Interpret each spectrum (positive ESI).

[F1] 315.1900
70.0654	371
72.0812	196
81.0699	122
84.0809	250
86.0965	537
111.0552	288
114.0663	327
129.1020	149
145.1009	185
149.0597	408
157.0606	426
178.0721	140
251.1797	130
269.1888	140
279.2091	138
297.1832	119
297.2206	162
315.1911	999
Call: Best ion formula, uncertain: C15H27N2O5+. Another ion of the same compound would help confirm this. Estimated probability 0.67. Retention 120 s.
Peak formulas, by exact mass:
  70.0654 = C4H8N+
  72.0812 = C4H10N+
  81.0699 = C6H9+
  84.0809 = C5H10N+
  86.0965 = C5H12N+
  111.0552 = C5H7N2O+
  129.1020 = C6H13N2O+
  145.1009 = C11H13+
  149.0597 = C9H9O2+
  157.0606 = C6H9N2O3+
  178.0721 = C6H12NO5+
  297.1832 = C15H25N2O4+
  315.1911 = C15H27N2O5+ (precursor)

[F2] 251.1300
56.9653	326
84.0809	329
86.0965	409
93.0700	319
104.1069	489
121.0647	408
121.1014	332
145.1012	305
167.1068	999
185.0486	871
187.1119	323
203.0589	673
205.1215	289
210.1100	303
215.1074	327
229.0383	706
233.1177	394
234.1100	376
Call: Small ions: 145.1012 C11H13+, 93.0700 C7H9+, 86.0965 C5H12N+, 84.0809 C5H10N+. No confident formula. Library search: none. Retention 122 s.

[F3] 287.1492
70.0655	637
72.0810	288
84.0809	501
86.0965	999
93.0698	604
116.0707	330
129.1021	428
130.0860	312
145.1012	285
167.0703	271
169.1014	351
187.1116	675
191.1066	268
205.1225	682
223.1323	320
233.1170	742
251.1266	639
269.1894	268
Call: Mass differences fit 3 H2O to 233.1170, CH2O2 + H2O to 223.1323. Small ions: 116.0707 C5H10NO2+, 93.0698 C7H9+, 86.0965 C5H12N+, 84.0809 C5H10N+, 72.0810 C4H10N+, 70.0655 C4H8N+. No confident formula. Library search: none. Retention 123 s.

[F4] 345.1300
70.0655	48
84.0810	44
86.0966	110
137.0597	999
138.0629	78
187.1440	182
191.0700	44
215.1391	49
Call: Small ions: 86.0966 C5H12N+. No confident formula. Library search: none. Retention 130 s.

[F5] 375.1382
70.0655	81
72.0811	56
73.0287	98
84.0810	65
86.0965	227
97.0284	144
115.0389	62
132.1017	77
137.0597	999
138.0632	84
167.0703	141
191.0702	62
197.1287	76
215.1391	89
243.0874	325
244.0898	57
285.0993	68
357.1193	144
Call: Small ions: 115.0389 C5H7O3+, 86.0965 C5H12N+, 84.0810 C5H10N+, 73.0287 C3H5O2+, 72.0811 C4H10N+, 70.0655 C4H8N+. Ranked ion formulas (unconfirmed): C15H23N2O9+ (score 0.13, explains 87%); C19H23N2O4S+ (score 0.10, explains 94%). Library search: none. Retention 132 s.

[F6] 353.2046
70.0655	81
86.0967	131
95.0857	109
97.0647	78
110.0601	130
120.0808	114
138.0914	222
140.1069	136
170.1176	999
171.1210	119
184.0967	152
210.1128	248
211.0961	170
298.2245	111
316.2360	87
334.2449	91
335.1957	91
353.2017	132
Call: Best ion formula, uncertain: C18H29N2O5+. Estimated probability 0.70. Retention 133 s.
Peak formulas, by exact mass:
  70.0655 = C4H8N+
  86.0967 = C5H12N+
  95.0857 = C7H11+
  97.0647 = C6H9O+
  110.0601 = C6H8NO+
  120.0808 = C8H10N+
  138.0914 = C8H12NO+
  140.1069 = C8H14NO+
  170.1176 = C9H16NO2+
  184.0967 = C9H14NO3+
  210.1128 = C11H16NO3+
  211.0961 = C11H15O4+
  335.1957 = C18H27N2O4+

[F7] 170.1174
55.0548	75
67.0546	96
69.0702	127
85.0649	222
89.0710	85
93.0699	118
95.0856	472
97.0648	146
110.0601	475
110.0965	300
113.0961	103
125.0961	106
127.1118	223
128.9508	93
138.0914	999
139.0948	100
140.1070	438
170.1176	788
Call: C9H16NO2+; most likely C9H15NO2 as [M+H]+. No structure assigned. Estimated probability 0.84. Retention 134 s.
Peak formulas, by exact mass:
  55.0548 = C4H7+
  67.0546 = C5H7+
  69.0702 = C5H9+
  85.0649 = C5H9O+
  93.0699 = C7H9+
  95.0856 = C7H11+
  97.0648 = C6H9O+
  110.0601 = C6H8NO+
  110.0965 = C7H12N+
  113.0961 = C7H13O+
  125.0961 = C8H13O+
  127.1118 = C8H15O+
  138.0914 = C8H12NO+
  140.1070 = C8H14NO+
  170.1176 = C9H16NO2+ (precursor)

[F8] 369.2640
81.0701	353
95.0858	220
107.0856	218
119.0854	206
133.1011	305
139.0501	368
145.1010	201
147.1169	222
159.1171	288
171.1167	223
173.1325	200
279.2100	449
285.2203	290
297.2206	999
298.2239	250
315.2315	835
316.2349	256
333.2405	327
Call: Mass differences fit 3 H2O to 315.2315. Small ions: 159.1171 C12H15+, 147.1169 C11H15+, 145.1010 C11H13+, 133.1011 C10H13+, 119.0854 C9H11+, 107.0856 C8H11+, 95.0858 C7H11+, 81.0701 C6H9+. No confident formula. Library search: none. Retention 135 s.

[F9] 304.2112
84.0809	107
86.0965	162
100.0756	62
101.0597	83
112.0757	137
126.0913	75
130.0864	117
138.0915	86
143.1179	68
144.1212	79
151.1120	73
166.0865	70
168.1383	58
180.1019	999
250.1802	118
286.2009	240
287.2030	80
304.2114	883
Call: C15H30NO5+; most likely C15H29NO5 as [M+H]+. No structure assigned. Retention 135 s.

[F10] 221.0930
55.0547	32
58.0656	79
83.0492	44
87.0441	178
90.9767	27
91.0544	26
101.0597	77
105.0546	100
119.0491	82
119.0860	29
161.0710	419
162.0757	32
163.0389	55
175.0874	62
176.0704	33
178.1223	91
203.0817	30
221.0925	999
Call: C11H13N2O3+; most likely C11H12N2O3 as [M+H]+. No structure assigned. A better scan would help confirm this. Estimated probability 0.76. Retention 136 s.
Peak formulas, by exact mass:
  55.0547 = C4H7+
  58.0656 = C3H8N+
  83.0492 = C5H7O+
  87.0441 = C4H7O2+
  91.0544 = C7H7+
  101.0597 = C5H9O2+
  105.0546 = C4H9O3+
  119.0491 = C8H7O+
  119.0860 = C9H11+
  161.0710 = C9H9N2O+
  163.0389 = C9H7O3+
  175.0874 = C10H11N2O+
  176.0704 = C10H10NO2+
  203.0817 = C11H11N2O2+
  221.0925 = C11H13N2O3+ (precursor)

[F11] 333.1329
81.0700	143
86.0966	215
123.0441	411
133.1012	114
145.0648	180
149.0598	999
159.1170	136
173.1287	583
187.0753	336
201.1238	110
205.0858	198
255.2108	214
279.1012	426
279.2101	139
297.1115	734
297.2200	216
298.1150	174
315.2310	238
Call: Mass differences fit 2 H2O to 297.1115, 3 H2O to 279.1012, C6H10O4 to 187.0753. Small ions: 159.1170 C12H15+, 133.1012 C10H13+, 86.0966 C5H12N+, 81.0700 C6H9+. No confident formula. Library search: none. Retention 136 s.

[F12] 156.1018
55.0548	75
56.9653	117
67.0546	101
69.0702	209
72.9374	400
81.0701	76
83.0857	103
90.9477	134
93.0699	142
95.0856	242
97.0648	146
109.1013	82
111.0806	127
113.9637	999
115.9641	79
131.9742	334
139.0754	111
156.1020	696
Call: Composition C8H14NO2+; not identified further. Much of the strong signal is not assigned to this ion. Retention 137 s.

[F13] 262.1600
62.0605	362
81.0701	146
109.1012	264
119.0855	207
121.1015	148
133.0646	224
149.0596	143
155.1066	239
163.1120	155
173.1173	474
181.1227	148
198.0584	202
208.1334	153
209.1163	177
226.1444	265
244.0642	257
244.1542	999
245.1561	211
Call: Small ions: 109.1012 C8H13+, 81.0701 C6H9+, 62.0605 C2H8NO+. No confident formula. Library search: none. Retention 137 s.

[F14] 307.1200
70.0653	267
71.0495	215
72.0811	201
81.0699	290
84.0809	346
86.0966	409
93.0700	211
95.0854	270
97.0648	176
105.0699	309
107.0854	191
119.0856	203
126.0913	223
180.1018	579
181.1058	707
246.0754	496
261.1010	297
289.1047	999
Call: Best ion formula, uncertain: C14H19N4O2S+. The call may need more than this one scan. Estimated probability 0.70. Retention 138 s.
Chance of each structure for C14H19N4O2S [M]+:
  CC(=O)OCCc1sc[n+](Cc2cnc(C)nc2N)c1C (0.15)
  CC(=O)Nc1nc(C)ncc1C[n+]1csc(CCO)c1C (in silico) (0.08)
  other (0.77)
Peak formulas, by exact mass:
  70.0653 = C4H8N+
  71.0495 = C4H7O+
  72.0811 = C4H10N+
  81.0699 = C6H9+
  84.0809 = C5H10N+
  86.0966 = C5H12N+
  93.0700 = C7H9+
  95.0854 = C7H11+
  97.0648 = C6H9O+
  105.0699 = C8H9+
  107.0854 = C8H11+
  119.0856 = C9H11+
  126.0913 = C7H12NO+
  180.1018 = C10H14NO2+
  181.1058 = C11H17S+

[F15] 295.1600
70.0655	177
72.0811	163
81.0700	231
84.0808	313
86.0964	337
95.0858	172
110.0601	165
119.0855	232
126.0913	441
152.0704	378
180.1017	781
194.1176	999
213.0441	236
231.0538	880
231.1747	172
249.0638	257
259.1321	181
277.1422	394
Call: Small ions: 95.0858 C7H11+, 86.0964 C5H12N+, 84.0808 C5H10N+, 81.0700 C6H9+, 72.0811 C4H10N+, 70.0655 C4H8N+. No confident formula. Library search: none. Retention 138 s.

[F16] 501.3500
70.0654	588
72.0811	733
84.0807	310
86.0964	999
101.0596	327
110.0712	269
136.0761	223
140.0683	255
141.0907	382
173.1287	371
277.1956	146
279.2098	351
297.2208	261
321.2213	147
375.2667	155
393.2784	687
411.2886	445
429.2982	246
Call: Small ions: 86.0964 C5H12N+, 84.0807 C5H10N+, 72.0811 C4H10N+, 70.0654 C4H8N+. No confident formula. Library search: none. Retention 139 s.

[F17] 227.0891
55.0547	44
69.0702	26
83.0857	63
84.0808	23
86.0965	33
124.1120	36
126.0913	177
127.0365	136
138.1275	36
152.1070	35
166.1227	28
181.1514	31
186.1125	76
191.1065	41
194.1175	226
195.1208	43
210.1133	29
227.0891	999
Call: Small ions: 84.0808 C5H10N+, 83.0857 C6H11+, 69.0702 C5H9+, 55.0547 C4H7+. No confident formula. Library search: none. Retention 139 s.

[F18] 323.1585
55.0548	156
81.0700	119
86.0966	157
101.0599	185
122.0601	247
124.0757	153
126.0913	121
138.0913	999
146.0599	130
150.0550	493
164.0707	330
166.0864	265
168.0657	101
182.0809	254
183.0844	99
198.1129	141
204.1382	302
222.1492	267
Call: Best ion formula, uncertain: C16H23N2O5+. Another ion of the same compound would help confirm this. Estimated probability 0.55. Retention 142 s.
Peak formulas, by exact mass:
  55.0548 = C4H7+
  81.0700 = C6H9+
  86.0966 = C5H12N+
  101.0599 = C5H9O2+
  122.0601 = C7H8NO+
  124.0757 = C7H10NO+
  126.0913 = C7H12NO+
  138.0913 = C8H12NO+
  146.0599 = C9H8NO+
  150.0550 = C8H8NO2+
  164.0707 = C9H10NO2+
  166.0864 = C9H12NO2+
  168.0657 = C8H10NO3+
  182.0809 = C9H12NO3+
  198.1129 = C10H16NO3+
  204.1382 = C13H18NO+
  222.1492 = C13H20NO2+

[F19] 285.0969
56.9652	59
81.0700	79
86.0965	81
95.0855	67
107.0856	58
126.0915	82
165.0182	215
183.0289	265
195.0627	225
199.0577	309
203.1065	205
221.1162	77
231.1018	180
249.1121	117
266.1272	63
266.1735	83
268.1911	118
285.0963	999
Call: Small ions: 107.0856 C8H11+, 95.0855 C7H11+, 81.0700 C6H9+. No confident formula. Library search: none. Retention 142 s.

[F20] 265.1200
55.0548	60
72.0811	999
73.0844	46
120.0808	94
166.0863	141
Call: Small ions: 120.0808 C8H10N+, 72.0811 C4H10N+, 55.0548 C4H7+. Ranked ion formulas (unconfirmed): C10H21N2O4S+ (score 0.15, explains 81%). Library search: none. Retention 143 s.

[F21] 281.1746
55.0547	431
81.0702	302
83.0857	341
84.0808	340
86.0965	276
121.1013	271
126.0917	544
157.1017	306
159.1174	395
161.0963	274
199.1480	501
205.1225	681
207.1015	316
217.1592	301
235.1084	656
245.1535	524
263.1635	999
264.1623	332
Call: Mass differences fit H2O to 263.1635, 2 H2O to 245.1535, CH2O2 + H2O to 217.1592. Small ions: 159.1174 C12H15+, 86.0965 C5H12N+, 84.0808 C5H10N+, 83.0857 C6H11+, 81.0702 C6H9+, 55.0547 C4H7+. Ranked ion formulas (unconfirmed): C10H26N4O3P+ (score 0.23, explains 90%). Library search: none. Retention 146 s.

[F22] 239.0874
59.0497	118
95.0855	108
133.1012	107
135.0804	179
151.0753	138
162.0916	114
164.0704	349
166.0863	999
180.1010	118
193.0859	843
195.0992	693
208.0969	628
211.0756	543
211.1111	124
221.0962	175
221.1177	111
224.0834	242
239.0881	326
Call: Best ion formula, uncertain: C10H16NaO5+. A better scan would help confirm this. Retention 146 s.

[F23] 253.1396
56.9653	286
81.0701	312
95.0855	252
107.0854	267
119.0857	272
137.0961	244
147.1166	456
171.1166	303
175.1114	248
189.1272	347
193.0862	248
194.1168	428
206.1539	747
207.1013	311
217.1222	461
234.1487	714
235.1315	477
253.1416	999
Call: Best ion formula, uncertain: C12H22NaO4+. The call may need more than this one scan. Estimated probability 0.55. Retention 156 s.
Peak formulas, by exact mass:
  81.0701 = C6H9+
  95.0855 = C7H11+
  107.0854 = C8H11+
  119.0857 = C9H11+
  137.0961 = C9H13O+
  147.1166 = C11H15+
  175.1114 = C12H15O+
  235.1315 = C12H20NaO3+
  253.1416 = C12H22NaO4+ (precursor)

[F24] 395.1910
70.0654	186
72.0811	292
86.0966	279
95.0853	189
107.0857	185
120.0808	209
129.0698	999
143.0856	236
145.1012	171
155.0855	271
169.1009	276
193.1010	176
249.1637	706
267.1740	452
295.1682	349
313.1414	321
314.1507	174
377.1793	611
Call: Mass differences fit H2O to 377.1793. Small ions: 169.1009 C13H13+, 155.0855 C12H11+, 145.1012 C11H13+, 143.0856 C11H11+, 129.0698 C10H9+, 120.0808 C8H10N+, 107.0857 C8H11+, 95.0853 C7H11+, 86.0966 C5H12N+, 72.0811 C4H10N+, 70.0654 C4H8N+. No confident formula. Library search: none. Retention 156 s.

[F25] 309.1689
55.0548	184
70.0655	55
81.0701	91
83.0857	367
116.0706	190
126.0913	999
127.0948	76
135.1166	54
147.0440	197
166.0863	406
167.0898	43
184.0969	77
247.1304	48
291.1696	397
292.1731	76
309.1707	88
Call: Composition C17H25O5+; not identified further. A better scan would help confirm this. Much of the strong signal is not assigned to this ion. Retention 164 s.

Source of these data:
Source: Rattus norvegicus
Acquired on: Q Exactive
Material: feces
Study: ONR RatStudy
